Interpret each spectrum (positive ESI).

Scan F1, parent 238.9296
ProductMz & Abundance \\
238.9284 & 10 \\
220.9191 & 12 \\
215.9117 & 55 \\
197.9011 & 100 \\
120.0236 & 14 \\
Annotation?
Likely inorganic or metal-containing ion. Estimated probability 0.80. RT 543 s.

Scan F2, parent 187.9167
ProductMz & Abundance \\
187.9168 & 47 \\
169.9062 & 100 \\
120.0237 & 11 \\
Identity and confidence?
Likely inorganic or metal-containing ion. Estimated probability 0.80. RT 556 s.

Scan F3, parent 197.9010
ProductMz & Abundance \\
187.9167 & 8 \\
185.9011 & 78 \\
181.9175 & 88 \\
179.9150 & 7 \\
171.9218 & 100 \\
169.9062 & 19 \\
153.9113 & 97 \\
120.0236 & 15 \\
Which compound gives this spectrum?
Likely inorganic or metal-containing ion. Estimated probability 0.80. RT 558 s.

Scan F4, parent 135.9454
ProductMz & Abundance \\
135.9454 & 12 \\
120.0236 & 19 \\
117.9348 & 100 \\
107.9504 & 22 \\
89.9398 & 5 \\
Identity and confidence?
Likely inorganic or metal-containing ion. Estimated probability 0.80. RT 566 s.

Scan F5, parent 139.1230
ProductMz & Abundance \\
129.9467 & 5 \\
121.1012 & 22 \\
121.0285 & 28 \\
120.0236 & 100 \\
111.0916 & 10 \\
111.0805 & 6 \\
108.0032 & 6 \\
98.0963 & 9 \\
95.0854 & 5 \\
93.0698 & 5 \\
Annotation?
C8H15N2+; most likely C8H14N2 as [M+H]+. No structure assigned. Some main peaks are unassigned, so the spectrum may be mixed. RT 567 s.

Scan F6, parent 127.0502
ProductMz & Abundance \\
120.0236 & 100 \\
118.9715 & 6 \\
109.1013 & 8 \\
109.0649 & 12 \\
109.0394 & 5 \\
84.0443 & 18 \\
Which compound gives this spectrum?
C5H7N2O2+; most likely C5H6N2O2 as [M+H]+. No structure assigned. Some main peaks are unassigned, so the spectrum may be mixed. RT 568 s.

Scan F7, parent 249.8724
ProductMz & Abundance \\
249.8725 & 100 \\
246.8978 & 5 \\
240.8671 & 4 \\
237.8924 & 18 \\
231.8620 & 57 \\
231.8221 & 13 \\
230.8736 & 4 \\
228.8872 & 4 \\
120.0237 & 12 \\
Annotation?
Likely inorganic or metal-containing ion. Estimated probability 0.80. RT 577 s.

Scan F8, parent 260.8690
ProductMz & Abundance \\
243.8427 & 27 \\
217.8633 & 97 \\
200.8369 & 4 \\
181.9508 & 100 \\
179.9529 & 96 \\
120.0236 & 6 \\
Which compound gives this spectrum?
Likely inorganic or metal-containing ion. Estimated probability 0.80. RT 582 s.

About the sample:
Source given for the study: environmental samples
MS platform: LTQ Orbitrap Velos Pro
Health: hydraulic fracturing unimpacted
Material: stream water
Time: day 14
Treatment: DBNPA biocide
Setting: East Elk stream
Microcosm type: biotic
Project: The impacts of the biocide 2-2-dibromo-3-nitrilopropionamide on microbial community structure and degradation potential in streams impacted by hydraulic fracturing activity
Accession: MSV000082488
